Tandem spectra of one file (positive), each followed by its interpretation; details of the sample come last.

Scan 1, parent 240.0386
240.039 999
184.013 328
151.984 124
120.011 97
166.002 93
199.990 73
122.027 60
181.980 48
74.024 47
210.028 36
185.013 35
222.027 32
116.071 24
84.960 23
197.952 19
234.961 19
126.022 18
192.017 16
Losses from the precursor: CH2O to 210.028. Low-mass fragments fit 74.024 C2H4NO2+. Retention time: 19 s.

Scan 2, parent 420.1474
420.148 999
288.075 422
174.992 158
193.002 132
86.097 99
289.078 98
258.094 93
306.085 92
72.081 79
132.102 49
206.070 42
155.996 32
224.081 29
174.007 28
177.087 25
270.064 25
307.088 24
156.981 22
Losses from the precursor: C6H10O5 to 258.094. Low-mass fragments fit 132.102 C6H14NO2+, 86.097 C5H12N+, 72.081 C4H10N+. Possible markers: 86.097 (leucine or isoleucine immonium). Retention time: 23 s.

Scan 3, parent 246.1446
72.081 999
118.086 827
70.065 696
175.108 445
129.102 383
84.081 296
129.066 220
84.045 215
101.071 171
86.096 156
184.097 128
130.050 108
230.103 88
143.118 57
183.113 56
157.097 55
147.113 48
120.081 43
Tentatively Ala-Gly-Val, CC(N)C(=O)NCC(=O)NC(C(=O)O)C(C)C or a related isomer (C10H19N3O4, [M+H]+). Confidence 0.52. Retention time: 27 s.
Possible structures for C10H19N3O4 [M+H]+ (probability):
  Ala-Gly-Val, CC(N)C(=O)NCC(=O)NC(C(=O)O)C(C)C (52%)
  other (48%)
Annotated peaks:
  184.097 = C9H14NO3+
  183.113 = C9H15N2O2+
  175.108 = C7H15N2O3+
  157.097 = C7H13N2O2+
  147.113 = C6H15N2O2+
  143.118 = C7H15N2O+
  130.050 = C5H8NO3+
  129.102 = C6H13N2O+
  129.066 = C5H9N2O2+
  120.081 = C8H10N+
  118.086 = C5H12NO2+
  101.071 = C4H9N2O+
  86.096 = C5H12N+
  84.081 = C5H10N+
  84.045 = C4H6NO+
  72.081 = C4H10N+
  70.065 = C4H8N+

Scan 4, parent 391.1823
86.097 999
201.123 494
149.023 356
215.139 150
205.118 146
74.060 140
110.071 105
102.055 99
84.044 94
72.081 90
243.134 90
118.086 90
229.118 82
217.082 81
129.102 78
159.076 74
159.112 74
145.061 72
Low-mass fragments fit 159.076 C6H11N2O3+, 145.061 C5H9N2O3+, 129.102 C6H13N2O+, 118.086 C5H12NO2+, 110.071 C5H8N3+, 102.055 C4H8NO2+, 86.097 C5H12N+, 84.044 C4H6NO+, 74.060 C3H8NO+, 72.081 C4H10N+. Possible markers: 86.097 (leucine or isoleucine immonium). Retention time: 29 s.

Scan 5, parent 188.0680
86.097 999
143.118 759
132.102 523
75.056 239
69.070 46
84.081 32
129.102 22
Low-mass fragments fit 75.056 C2H7N2O+. Retention time: 32 s.

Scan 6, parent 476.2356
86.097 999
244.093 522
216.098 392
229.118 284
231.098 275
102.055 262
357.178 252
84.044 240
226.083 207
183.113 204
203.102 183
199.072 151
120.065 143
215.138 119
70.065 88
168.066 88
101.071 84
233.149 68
Best ion formula, uncertain: C19H34N5O9+. Another ion of the same compound would help confirm this. Confidence 0.68. Retention time: 38 s.
Annotated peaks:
  357.178 = C15H25N4O6+
  244.093 = C9H14N3O5+
  233.149 = C10H21N2O4+
  231.098 = C9H15N2O5+
  229.118 = C10H17N2O4+
  226.083 = C9H12N3O4+
  216.098 = C8H14N3O4+
  215.138 = C10H19N2O3+
  203.102 = C8H15N2O4+
  199.072 = C8H11N2O4+
  183.113 = C9H15N2O2+
  168.066 = C8H10NO3+
  120.065 = C4H10NO3+
  102.055 = C4H8NO2+
  101.071 = C4H9N2O+
  86.097 = C5H12N+
  84.044 = C4H6NO+
  70.065 = C4H8N+

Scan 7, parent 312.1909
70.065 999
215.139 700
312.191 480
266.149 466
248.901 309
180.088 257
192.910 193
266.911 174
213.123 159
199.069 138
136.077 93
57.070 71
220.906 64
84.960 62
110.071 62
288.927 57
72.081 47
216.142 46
Losses from the precursor: C2H6O to 266.149. Low-mass fragments fit 110.071 C5H8N3+, 70.065 C4H8N+, 57.070 C4H9+. Possible markers: 70.065 (proline immonium). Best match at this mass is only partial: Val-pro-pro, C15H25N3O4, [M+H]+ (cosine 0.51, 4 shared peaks). Retention time: 38 s.

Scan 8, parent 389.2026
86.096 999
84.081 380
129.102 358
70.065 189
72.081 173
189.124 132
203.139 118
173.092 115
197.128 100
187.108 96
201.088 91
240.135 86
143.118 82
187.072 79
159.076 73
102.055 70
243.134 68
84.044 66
Likely formula C16H28N4O7 ([M+H]+, ion C16H29N4O7+). This scan alone may not settle the call. Confidence 0.88. Retention time: 39 s.
Annotated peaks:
  243.134 = C11H19N2O4+
  240.135 = C11H18N3O3+
  203.139 = C9H19N2O3+
  201.088 = C8H13N2O4+
  197.128 = C10H17N2O2+
  189.124 = C8H17N2O3+
  187.108 = C8H15N2O3+
  187.072 = C7H11N2O4+
  173.092 = C7H13N2O3+
  159.076 = C6H11N2O3+
  143.118 = C7H15N2O+
  129.102 = C6H13N2O+
  102.055 = C4H8NO2+
  86.096 = C5H12N+
  84.081 = C5H10N+
  84.044 = C4H6NO+
  72.081 = C4H10N+
  70.065 = C4H8N+

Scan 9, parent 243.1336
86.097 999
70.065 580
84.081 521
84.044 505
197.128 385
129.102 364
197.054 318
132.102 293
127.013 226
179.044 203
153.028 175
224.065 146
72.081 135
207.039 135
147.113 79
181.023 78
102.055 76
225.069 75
Likely formula C11H18N2O4 ([M+H]+, ion C11H19N2O4+). Likely class: Carboxylic acids and derivatives. Confidence 0.82. Retention time: 39 s.
Possible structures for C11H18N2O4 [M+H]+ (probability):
  Pyroglutamylleucine, CC(C)CC(NC(=O)C1CCC(=O)N1)C(=O)O (11%)
  PyroglutamylIsoleucine, CCC(C)C(NC(=O)C1CCC(=O)N1)C(=O)O (4%)
  CC1OC(=O)C(C(C)C)N(C)C(=O)CNC1=O (in silico) (4%)
  CC=C(NC=O)C(=O)NC(CC(C)C)C(=O)O (in silico) (3%)
  other (78%)
Annotated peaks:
  197.128 = C10H17N2O2+
  147.113 = C6H15N2O2+
  132.102 = C6H14NO2+
  129.102 = C6H13N2O+
  102.055 = C4H8NO2+
  86.097 = C5H12N+
  84.081 = C5H10N+
  84.044 = C4H6NO+
  72.081 = C4H10N+
  70.065 = C4H8N+

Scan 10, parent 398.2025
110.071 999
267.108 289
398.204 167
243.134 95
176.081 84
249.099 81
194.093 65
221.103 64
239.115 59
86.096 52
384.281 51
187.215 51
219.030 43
Tentatively CC(C)CC(NC(=O)C(CCC(=O)O)NC(=O)C(N)Cc1cnc[nH]1)C(=O)O or a related isomer (C17H27N5O6, [M+H]+). Likely class: Polypeptides. Confidence 0.52. Retention time: 44 s.
Possible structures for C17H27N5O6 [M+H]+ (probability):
  CC(C)CC(NC(=O)C(CCC(=O)O)NC(=O)C(N)Cc1cnc[nH]1)C(=O)O (9%)
  CCC(C)C(NC(=O)C(CCC(=O)O)NC(=O)C(N)Cc1cnc[nH]1)C(=O)O (6%)
  other (85%)
Annotated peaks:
  398.204 = precursor
  267.108 = C11H15N4O4+
  249.099 = C11H13N4O3+
  243.134 = C11H19N2O4+
  239.115 = C10H15N4O3+
  221.103 = C10H13N4O2+
  194.093 = C9H12N3O2+
  176.081 = C9H10N3O+
  110.071 = C5H8N3+
  86.096 = C5H12N+

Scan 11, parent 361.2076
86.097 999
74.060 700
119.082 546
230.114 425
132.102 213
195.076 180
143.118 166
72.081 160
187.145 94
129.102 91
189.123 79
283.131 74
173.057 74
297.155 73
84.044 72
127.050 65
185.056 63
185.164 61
Likely formula C15H28N4O6 ([M+H]+, ion C15H29N4O6+). Confidence 0.75. Retention time: 45 s.
Annotated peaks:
  297.155 = C13H21N4O4+
  230.114 = C9H16N3O4+
  195.076 = C9H11N2O3+
  189.123 = C8H17N2O3+
  187.145 = C9H19N2O2+
  185.056 = C7H9N2O4+
  173.057 = C6H9N2O4+
  143.118 = C7H15N2O+
  132.102 = C6H14NO2+
  129.102 = C6H13N2O+
  127.050 = C5H7N2O2+
  119.082 = C4H11N2O2+
  86.097 = C5H12N+
  84.044 = C4H6NO+
  74.060 = C3H8NO+
  72.081 = C4H10N+

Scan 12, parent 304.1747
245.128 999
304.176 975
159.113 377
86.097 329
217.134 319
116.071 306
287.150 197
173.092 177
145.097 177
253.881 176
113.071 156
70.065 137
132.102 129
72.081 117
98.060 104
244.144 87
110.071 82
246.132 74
Best ion formula, uncertain: C14H26NO6+. This scan alone may not settle the call. Much of the strong signal is not assigned to this ion. Retention time: 48 s.

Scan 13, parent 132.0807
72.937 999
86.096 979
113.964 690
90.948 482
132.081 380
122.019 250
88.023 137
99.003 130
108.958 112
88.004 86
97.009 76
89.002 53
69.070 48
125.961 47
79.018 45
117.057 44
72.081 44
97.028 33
Best ion formula, uncertain: C9H10N+. Much of the strong signal is not assigned to this ion. Retention time: 52 s.

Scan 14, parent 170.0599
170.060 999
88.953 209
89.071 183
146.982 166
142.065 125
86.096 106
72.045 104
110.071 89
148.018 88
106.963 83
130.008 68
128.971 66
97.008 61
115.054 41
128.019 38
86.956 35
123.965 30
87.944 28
The ion is C11H8NO+. Possibly formed in the source. Retention time: 53 s.

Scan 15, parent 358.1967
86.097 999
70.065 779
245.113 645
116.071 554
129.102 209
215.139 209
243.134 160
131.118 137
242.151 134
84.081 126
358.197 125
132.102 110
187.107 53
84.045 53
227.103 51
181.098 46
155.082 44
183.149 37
Tentatively Ile-Pro-Glu, CCC(C)C(N)C(=O)N1CCCC1C(=O)NC(CCC(=O)O)C(=O)O or a related isomer (C16H27N3O6, [M+H]+). This scan alone may not settle the call. Confidence 0.52. Retention time: 55 s.
Possible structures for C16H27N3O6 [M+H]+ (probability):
  Ile-Pro-Glu, CCC(C)C(N)C(=O)N1CCCC1C(=O)NC(CCC(=O)O)C(=O)O (11%)
  Leu-Pro-Glu, CC(C)CC(N)C(=O)N1CCCC1C(=O)NC(CCC(=O)O)C(=O)O (8%)
  other (81%)
Annotated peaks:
  358.197 = precursor
  245.113 = C10H17N2O5+
  243.134 = C11H19N2O4+
  242.151 = C11H20N3O3+
  227.103 = C10H15N2O4+
  215.139 = C10H19N2O3+
  187.107 = C8H15N2O3+
  181.098 = C9H13N2O2+
  155.082 = C7H11N2O2+
  132.102 = C6H14NO2+
  131.118 = C6H15N2O+
  129.102 = C6H13N2O+
  116.071 = C5H10NO2+
  86.097 = C5H12N+
  84.081 = C5H10N+
  84.045 = C4H6NO+
  70.065 = C4H8N+

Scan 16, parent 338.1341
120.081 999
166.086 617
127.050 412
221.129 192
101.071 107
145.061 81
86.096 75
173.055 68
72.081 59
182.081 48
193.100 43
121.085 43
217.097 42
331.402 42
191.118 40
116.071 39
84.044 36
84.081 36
Likely Gly-Asp-Phe, NCC(=O)NC(CC(=O)O)C(=O)NC(Cc1ccccc1)C(=O)O or a close isomer (C15H19N3O6, [M+H]+). Likely class: Carboxylic acids and derivatives. Confidence 0.70. Retention time: 60 s.
Possible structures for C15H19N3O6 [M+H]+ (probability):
  Gly-Asp-Phe, NCC(=O)NC(CC(=O)O)C(=O)NC(Cc1ccccc1)C(=O)O (70%)
  other (30%)
Annotated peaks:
  221.129 = C12H17N2O2+
  217.097 = C12H13N2O2+
  191.118 = C11H15N2O+
  182.081 = C9H12NO3+
  173.055 = C6H9N2O4+
  166.086 = C9H12NO2+
  145.061 = C5H9N2O3+
  127.050 = C5H7N2O2+
  120.081 = C8H10N+
  101.071 = C4H9N2O+
  86.096 = C5H12N+
  72.081 = C4H10N+

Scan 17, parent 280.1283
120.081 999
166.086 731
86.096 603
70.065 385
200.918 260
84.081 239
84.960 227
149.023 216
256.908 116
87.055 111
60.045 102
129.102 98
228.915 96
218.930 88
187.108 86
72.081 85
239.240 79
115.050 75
Low-mass fragments fit 129.102 C6H13N2O+, 120.081 C8H10N+, 115.050 C4H7N2O2+, 87.055 C3H7N2O+, 86.096 C5H12N+, 84.081 C5H10N+, 72.081 C4H10N+, 70.065 C4H8N+, 60.045 C2H6NO+. Possible markers: 120.081 (phenylalanine immonium), 86.096 (leucine or isoleucine immonium), 84.081 (lysine or pipecolate immonium). Retention time: 61 s.

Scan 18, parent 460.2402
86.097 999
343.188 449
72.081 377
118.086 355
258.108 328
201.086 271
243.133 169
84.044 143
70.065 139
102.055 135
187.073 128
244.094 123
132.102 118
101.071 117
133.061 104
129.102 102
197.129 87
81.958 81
Likely formula C19H33N5O8 ([M+H]+, ion C19H34N5O8+). This scan alone may not settle the call. Confidence 0.80. Retention time: 65 s.
Annotated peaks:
  258.108 = C10H16N3O5+
  244.094 = C9H14N3O5+
  201.086 = C6H11N5O3+•
  197.129 = C10H17N2O2+
  133.061 = C4H9N2O3+
  132.102 = C6H14NO2+
  129.102 = C6H13N2O+
  118.086 = C5H12NO2+
  102.055 = C4H8NO2+
  101.071 = C4H9N2O+
  86.097 = C5H12N+
  84.044 = C4H6NO+
  72.081 = C4H10N+
  70.065 = C4H8N+

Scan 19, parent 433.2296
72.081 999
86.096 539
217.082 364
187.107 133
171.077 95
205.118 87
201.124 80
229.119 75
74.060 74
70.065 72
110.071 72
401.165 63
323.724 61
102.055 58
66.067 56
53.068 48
Likely formula C18H32N4O8 ([M+H]+, ion C18H33N4O8+). Confidence 0.85. Retention time: 72 s.
Annotated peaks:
  229.119 = C10H17N2O4+
  217.082 = C8H13N2O5+
  205.118 = C8H17N2O4+
  201.124 = C9H17N2O3+
  187.107 = C8H15N2O3+
  171.077 = C7H11N2O3+
  110.071 = C5H8N3+
  102.055 = C4H8NO2+
  86.096 = C5H12N+
  74.060 = C3H8NO+
  72.081 = C4H10N+
  70.065 = C4H8N+

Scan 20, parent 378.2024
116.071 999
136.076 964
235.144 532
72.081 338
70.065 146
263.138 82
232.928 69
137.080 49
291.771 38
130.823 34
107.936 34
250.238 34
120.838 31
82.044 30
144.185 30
Tentatively Tyr-Val-Pro, CC(C)C(NC(=O)C(N)Cc1ccc(O)cc1)C(=O)N1CCCC1C(=O)O or a related isomer (C19H27N3O5, [M+H]+). Likely class: Carboxylic acids and derivatives. Confidence 0.52. Retention time: 84 s.
Possible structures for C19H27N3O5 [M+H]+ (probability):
  Val-Tyr-Pro, CC(C)C(N)C(=O)NC(Cc1ccc(O)cc1)C(=O)N1CCCC1C(=O)O (27%)
  Tyr-Val-Pro, CC(C)C(NC(=O)C(N)Cc1ccc(O)cc1)C(=O)N1CCCC1C(=O)O (20%)
  other (53%)
Annotated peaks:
  263.138 = C14H19N2O3+
  235.144 = C13H19N2O2+
  136.076 = C8H10NO+
  116.071 = C5H10NO2+
  72.081 = C4H10N+
  70.065 = C4H8N+

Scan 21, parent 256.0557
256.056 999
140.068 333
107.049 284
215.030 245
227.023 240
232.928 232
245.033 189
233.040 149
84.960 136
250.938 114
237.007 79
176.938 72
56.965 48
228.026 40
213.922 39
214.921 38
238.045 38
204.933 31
Losses from the precursor: H2O to 238.045. Retention time: 88 s.

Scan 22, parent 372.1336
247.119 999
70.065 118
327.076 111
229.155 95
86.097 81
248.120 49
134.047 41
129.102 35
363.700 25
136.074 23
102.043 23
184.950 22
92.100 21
Losses from the precursor: C2H7N to 327.076. Low-mass fragments fit 86.097 C5H12N+, 70.065 C4H8N+. Retention time: 88 s.

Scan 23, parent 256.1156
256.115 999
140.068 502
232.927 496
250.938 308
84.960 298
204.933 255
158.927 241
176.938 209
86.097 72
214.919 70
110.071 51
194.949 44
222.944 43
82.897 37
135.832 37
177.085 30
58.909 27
The ion is C10H19NNaO5+. Another ion of the same compound would help confirm this. Much of the strong signal is not assigned to this ion. Retention time: 93 s.

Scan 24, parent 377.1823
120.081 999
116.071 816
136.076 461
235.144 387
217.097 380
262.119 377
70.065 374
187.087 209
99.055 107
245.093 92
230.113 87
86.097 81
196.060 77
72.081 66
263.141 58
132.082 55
Tentatively Phe-Asn-Pro, NC(=O)CC(NC(=O)C(N)Cc1ccccc1)C(=O)N1CCCC1C(=O)O or a related isomer (C18H24N4O5, [M+H]+). Likely class: Carboxylic acids and derivatives. Confidence 0.67. Retention time: 93 s.
Possible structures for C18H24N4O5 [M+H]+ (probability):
  Phe-Asn-Pro, NC(=O)CC(NC(=O)C(N)Cc1ccccc1)C(=O)N1CCCC1C(=O)O (67%)
  Asn-Phe-Pro, NC(=O)CC(N)C(=O)NC(Cc1ccccc1)C(=O)N1CCCC1C(=O)O (8%)
  other (25%)
Annotated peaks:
  262.119 = C13H16N3O3+
  235.144 = C13H19N2O2+
  230.113 = C9H16N3O4+
  217.097 = C12H13N2O2+
  196.060 = C9H10NO4+
  187.087 = C11H11N2O+
  136.076 = C8H10NO+
  132.082 = C9H10N+
  120.081 = C8H10N+
  116.071 = C5H10NO2+
  99.055 = C4H7N2O+
  86.097 = C5H12N+
  72.081 = C4H10N+
  70.065 = C4H8N+

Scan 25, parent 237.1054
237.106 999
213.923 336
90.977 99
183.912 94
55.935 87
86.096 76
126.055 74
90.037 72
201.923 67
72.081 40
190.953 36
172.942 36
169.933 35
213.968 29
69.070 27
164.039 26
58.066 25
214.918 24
Low-mass fragments fit 86.096 C5H12N+, 72.081 C4H10N+, 69.070 C5H9+, 58.066 C3H8N+. Possible markers: 86.096 (leucine or isoleucine immonium). Retention time: 94 s.

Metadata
Source: Mus musculus
Acquired on: Q Exactive
Preparation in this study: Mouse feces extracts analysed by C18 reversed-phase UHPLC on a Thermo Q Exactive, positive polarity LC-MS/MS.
Material: feces
Genotype: Fpr1 knockout
Medium: high-fat diet
Dataset: SEED - Fpr1
Accession: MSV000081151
